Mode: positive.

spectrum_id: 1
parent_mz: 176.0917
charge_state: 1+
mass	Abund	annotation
58.0656	172	C3H8N+
73.0287	999	C3H5O2+
88.0217	97
89.0595	158	C4H9O2+
91.0545	113
119.0491	433
141.9593	44
155.9746	208
172.9523	49
$$$$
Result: Ion formula probably C7H14NO4+. Observed at 1.3 min.

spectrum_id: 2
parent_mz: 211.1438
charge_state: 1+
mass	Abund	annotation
70.0653	337	C4H8N+
80.9479	179
84.9596	100
86.0964	584	C5H12N+
87.0441	170	C4H7O2+
89.0598	67
98.0598	116	C5H8NO+
183.1493	148	C10H19N2O+
194.0809	123
211.1441	999	C11H19N2O2+ precursor
$$$$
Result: [M+H]+ of C11H18N2O2; a weak lead is Cyclo(proline-leucine), CC(C)CC1NC(=O)C2CCCN2C1=O or something close to it. Likely class: Carboxylic acids and derivatives. Observed at 1.4 min.
Possible structures for C11H18N2O2 [M+H]+ (probability): 0.32 Cyclo(proline-leucine), CC(C)CC1NC(=O)C2CCCN2C1=O; 0.68 something else

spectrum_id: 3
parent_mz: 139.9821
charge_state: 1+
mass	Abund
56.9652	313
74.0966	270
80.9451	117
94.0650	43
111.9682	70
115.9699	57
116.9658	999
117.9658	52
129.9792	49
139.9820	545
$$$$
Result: Likely inorganic or metal-containing ion. This scan alone may not settle the call. Observed at 1.4 min.

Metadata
Mass spectrometer: Q Exactive
Run type: blank
Method: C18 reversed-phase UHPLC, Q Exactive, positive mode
Data set: EMP 500 Metabolomics
